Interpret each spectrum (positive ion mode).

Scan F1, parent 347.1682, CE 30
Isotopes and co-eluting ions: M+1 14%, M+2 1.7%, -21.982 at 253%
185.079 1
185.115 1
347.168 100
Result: Tentative composition C14H28NaO8+. (p = 0.89). Retention 4.8 min.
Peak assignments: 347.168: precursor | 185.115: C8H18NaO3+ | 185.079: C7H14NaO4+

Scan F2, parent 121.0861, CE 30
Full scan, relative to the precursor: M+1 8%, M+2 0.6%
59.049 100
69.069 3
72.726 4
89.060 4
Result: [M+H]+ of C5H12O3; best candidate, uncertain: 2-(2-Methoxyethoxy)ethanol, COCCOCCO. (p = 0.54). Retention 4.9 min.
Ranked candidates for C5H12O3 [M+H]+: 2-(2-Methoxyethoxy)ethanol, COCCOCCO: 0.54 | 3-hydroperoxy-3-methylbutan-2-ol, CC(O)C(C)(C)OO: 0.03 | none of these: 0.43
Peak assignments: 89.060: C4H9O2+ | 59.049: C3H7O+

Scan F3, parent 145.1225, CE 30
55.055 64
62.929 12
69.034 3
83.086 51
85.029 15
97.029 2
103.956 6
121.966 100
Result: Tentative composition C8H17O2+. Some main peaks are unassigned, so the spectrum may be mixed. The spectrum may be mixed. Retention 4.9 min.

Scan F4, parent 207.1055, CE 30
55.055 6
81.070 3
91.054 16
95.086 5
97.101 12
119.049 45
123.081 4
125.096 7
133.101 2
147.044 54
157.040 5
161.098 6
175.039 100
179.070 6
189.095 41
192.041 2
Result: Likely formula C9H18O3S ([M+H]+, ion C9H19O3S+). Some main peaks are unassigned, so the spectrum may be mixed. The spectrum may be mixed. Retention 4.9 min.

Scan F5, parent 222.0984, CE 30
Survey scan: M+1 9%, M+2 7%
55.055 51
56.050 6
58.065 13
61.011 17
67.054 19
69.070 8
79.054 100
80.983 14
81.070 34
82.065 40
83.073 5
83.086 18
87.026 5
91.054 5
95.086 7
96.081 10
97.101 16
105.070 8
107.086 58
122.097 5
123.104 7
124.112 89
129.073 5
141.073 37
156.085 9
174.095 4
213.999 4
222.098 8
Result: Tentative composition C9H20NOS2+. (p = 0.59). Retention 4.9 min.
Ranked candidates for C9H19NOS2 [M+H]+: N-hydroxy-8-methylsulfanyloctanethioamide, CSCCCCCCCC(S)=NO (in silico): 0.12 | none of these: 0.88
Peak assignments: 222.098: precursor | 174.095: C8H16NOS+ | 156.085: C8H14NS+ | 141.073: C8H13S+ | 129.073: C7H13S+ | 124.112: C8H14N+ | 122.097: C8H12N+ | 107.086: C8H11+ | 105.070: C8H9+ | 97.101: C7H13+ | 96.081: C6H10N+ | 95.086: C7H11+ | 91.054: C7H7+ | 87.026: C4H7S+ | 83.086: C6H11+ | 82.065: C5H8N+ | 81.070: C6H9+ | 80.983: CH5S2+ | 79.054: C6H7+ | 69.070: C5H9+ | 67.054: C5H7+ | 61.011: C2H5S+ | 58.065: C3H8N+ | 56.050: C3H6N+ | 55.055: C4H7+

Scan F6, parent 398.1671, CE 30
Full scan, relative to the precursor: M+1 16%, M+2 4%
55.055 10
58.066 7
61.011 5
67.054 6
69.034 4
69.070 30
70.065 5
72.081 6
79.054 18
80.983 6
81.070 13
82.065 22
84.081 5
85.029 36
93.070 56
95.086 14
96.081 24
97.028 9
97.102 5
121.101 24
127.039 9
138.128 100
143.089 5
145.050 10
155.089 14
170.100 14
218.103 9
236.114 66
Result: Tentatively 8-methylthiooctylglucosinolate, CSCCCCCCCCC(=NO)SC1OC(CO)C(O)C(O)C1O or a related isomer (C16H31NO6S2, [M+H]+). Likely class: Organooxygen compounds. (p = 0.63). Retention 5.0 min.
Ranked candidates for C16H31NO6S2 [M+H]+: 8-methylthiooctylglucosinolate, CSCCCCCCCCC(=NO)SC1OC(CO)C(O)C(O)C1O: 0.32 | none of these: 0.68
Peak assignments: 236.114: C10H22NOS2+ | 218.103: C10H20NS2+ | 170.100: C9H16NS+ | 155.089: C9H15S+ | 145.050: C6H9O4+ | 143.089: C8H15S+ | 138.128: C9H16N+ | 127.039: C6H7O3+ | 121.101: C9H13+ | 97.102: C7H13+ | 97.028: C5H5O2+ | 96.081: C6H10N+ | 95.086: C7H11+ | 93.070: C7H9+ | 85.029: C4H5O2+ | 84.081: C5H10N+ | 82.065: C5H8N+ | 81.070: C6H9+ | 79.054: C6H7+ | 72.081: C4H10N+ | 70.065: C4H8N+ | 69.070: C5H9+ | 69.034: C4H5O+ | 67.054: C5H7+ | 61.011: C2H5S+ | 58.066: C3H8N+ | 55.055: C4H7+

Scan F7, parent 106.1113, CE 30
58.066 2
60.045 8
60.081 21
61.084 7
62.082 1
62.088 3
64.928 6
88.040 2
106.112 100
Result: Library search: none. No formula scored well. Low-mass fragments fit 60.081 C3H10N+. Retention 5.0 min.

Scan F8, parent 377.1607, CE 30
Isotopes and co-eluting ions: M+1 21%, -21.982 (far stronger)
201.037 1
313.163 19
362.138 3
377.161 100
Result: Likely formula C15H30O7S ([M+Na]+, ion C15H30NaO7S+). This ion alone may not settle the call. (p = 0.75). Retention 5.1 min.
Peak assignments: 377.161: precursor | 313.163: C14H26NaO6+

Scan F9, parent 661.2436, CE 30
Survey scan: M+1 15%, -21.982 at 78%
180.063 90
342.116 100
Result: Likely formula C13H21NO8 ([2M+Na]+, ion C26H42N2NaO16+). Likely class: Carboxylic acids and derivatives. This ion alone may not settle the call. (p = 0.83). Retention 5.1 min.
Peak assignments: 342.116: C13H21NNaO8+ | 180.063: C7H11NNaO3+

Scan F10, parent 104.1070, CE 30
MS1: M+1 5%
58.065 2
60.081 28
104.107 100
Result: [M]+ of C5H14NO: Choline, C[N+](C)(C)CCO. Likely class: Organonitrogen compounds. (p = 0.93). Retention 5.1 min.
Ranked candidates for C5H14NO [M]+: Choline, C[N+](C)(C)CCO: 0.93 | none of these: 0.07
Peak assignments: 104.107: precursor | 60.081: C3H10N+ protonated trimethylamine | 58.065: C3H8N+ dimethyliminium

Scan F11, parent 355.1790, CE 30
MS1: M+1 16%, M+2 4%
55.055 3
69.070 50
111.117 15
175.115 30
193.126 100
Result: Likely formula C15H30O7S ([M+H]+, ion C15H31O7S+). (p = 0.81). Retention 5.1 min.
Ranked candidates for C15H30O7S [M+H]+: C[S+]([O-])CCCCCCCCOC1OC(CO)C(O)C(O)C1O (in silico): 0.18 | none of these: 0.82
Peak assignments: 193.126: C9H21O2S+ | 175.115: C9H19OS+ | 111.117: C8H15+ | 69.070: C5H9+

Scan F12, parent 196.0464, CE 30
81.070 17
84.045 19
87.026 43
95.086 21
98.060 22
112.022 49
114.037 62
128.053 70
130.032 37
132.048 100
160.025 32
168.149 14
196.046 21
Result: Tentative composition C6H14NO2S2+. (p = 0.51) The spectrum may be mixed. Retention 5.1 min.
Peak assignments: 196.046: precursor | 160.025: C6H10NS2+ | 132.048: C5H10NOS+ | 130.032: C5H8NOS+ | 128.053: C6H10NS+ | 114.037: C5H8NS+ | 112.022: C5H6NS+ | 98.060: C5H8NO+ | 87.026: C4H7S+ | 84.045: C4H6NO+ | 81.070: C6H9+

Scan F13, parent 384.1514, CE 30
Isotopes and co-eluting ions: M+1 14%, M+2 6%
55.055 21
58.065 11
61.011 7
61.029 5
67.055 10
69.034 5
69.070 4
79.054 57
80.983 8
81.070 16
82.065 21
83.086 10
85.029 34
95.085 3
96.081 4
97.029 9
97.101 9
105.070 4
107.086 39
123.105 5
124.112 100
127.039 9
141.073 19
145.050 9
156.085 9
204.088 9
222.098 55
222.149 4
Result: [M+H]+ of C15H29NO6S2; best candidate, uncertain: CSCCCCCCCC(=NO)SC1OC(CO)C(O)C(O)C1O. (p = 0.50). Retention 5.1 min.
Ranked candidates for C15H29NO6S2 [M+H]+: CSCCCCCCCC(=NO)SC1OC(CO)C(O)C(O)C1O: 0.50 | none of these: 0.50
Peak assignments: 222.149: C13H20NO2+ | 222.098: C9H20NOS2+ | 204.088: C9H18NS2+ | 156.085: C8H14NS+ | 145.050: C6H9O4+ | 141.073: C8H13S+ | 127.039: C6H7O3+ | 124.112: C8H14N+ | 107.086: C8H11+ | 105.070: C8H9+ | 97.101: C7H13+ | 97.029: C5H5O2+ | 96.081: C6H10N+ | 85.029: C4H5O2+ | 83.086: C6H11+ | 82.065: C5H8N+ | 81.070: C6H9+ | 79.054: C6H7+ | 69.034: C4H5O+ | 67.055: C5H7+ | 61.029: C2H5O2+ | 61.011: C2H5S+ | 58.065: C3H8N+ | 55.055: C4H7+

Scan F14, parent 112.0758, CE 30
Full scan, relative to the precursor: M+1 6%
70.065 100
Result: Ion formula C6H10NO+; adduct and structure open. A better scan would help confirm this. (p = 0.95). Retention 5.1 min.
Peak assignments: 70.065: C4H8N+

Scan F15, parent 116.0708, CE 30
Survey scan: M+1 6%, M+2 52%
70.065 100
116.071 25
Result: Likely formula C5H9NO2 ([M+H]+, ion C5H10NO2+). Likely class: Carboxylic acids and derivatives. A better scan would help confirm this. (p = 0.73). Retention 5.2 min.
Ranked candidates for C5H9NO2 [M+H]+: Proline, O=C(O)C1CCCN1: 0.32 | Allylglycine, C=CCC(N)C(=O)O: 0.03 | none of these: 0.65
Peak assignments: 116.071: precursor | 70.065: C4H8N+

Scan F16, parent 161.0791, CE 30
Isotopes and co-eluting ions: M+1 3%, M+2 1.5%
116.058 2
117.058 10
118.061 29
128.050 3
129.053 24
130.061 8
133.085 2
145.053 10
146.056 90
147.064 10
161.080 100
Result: Ion formula C10H10NO+; adduct and structure open. What was isolated is the M+1 isotope of that ion. Retention 5.2 min.

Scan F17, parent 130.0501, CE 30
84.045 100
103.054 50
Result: Likely formula C5H7NO3 ([M+H]+, ion C5H8NO3+). Likely class: Carboxylic acids and derivatives. (p = 0.83) The spectrum may be mixed. Retention 5.3 min.
Ranked candidates: Pyroglutamic acid, O=C1CCC(C(=O)O)N1 as [M+H]+: 0.15 | 4-Oxoproline, O=C1CNC(C(=O)O)C1 as [M+H]+: 0.12 | 1-formylazetidine-2-carboxylic acid, O=CN1CCC1C(=O)O as [M+H]+: 0.05 | glutamic acid, NC(CCC(=O)O)C(=O)O as [M+H-H2O]+: 0.04 | none of these: 0.64
Peak assignments: 84.045: C4H6NO+

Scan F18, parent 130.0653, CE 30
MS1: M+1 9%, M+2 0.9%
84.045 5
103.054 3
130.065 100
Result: Tentative composition C9H8N+. May be an in-source fragment. Retention 5.3 min.

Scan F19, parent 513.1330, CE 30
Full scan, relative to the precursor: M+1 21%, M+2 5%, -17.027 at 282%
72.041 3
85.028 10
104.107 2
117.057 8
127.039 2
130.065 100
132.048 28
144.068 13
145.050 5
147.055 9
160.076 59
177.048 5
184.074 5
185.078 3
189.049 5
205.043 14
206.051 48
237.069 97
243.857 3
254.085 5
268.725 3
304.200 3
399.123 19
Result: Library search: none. Ranked ion formulas (unconfirmed): C25H25N2O8S+, score 0.39. Low-mass fragments fit 130.065 C9H8N+, 85.028 C4H5O2+. Commonly read as 130.065 (indole methylene), though other structures fit. Retention 5.3 min.

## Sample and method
Organism or sample type: Arabidopsis thaliana
Mass spectrometer: Thermo Q Exactive HF hybrid Orbitrap
Method: HILIC amide, positive mode
Material: plant tissue
Project: Arabidopsis Nit1 knockout metabolomics
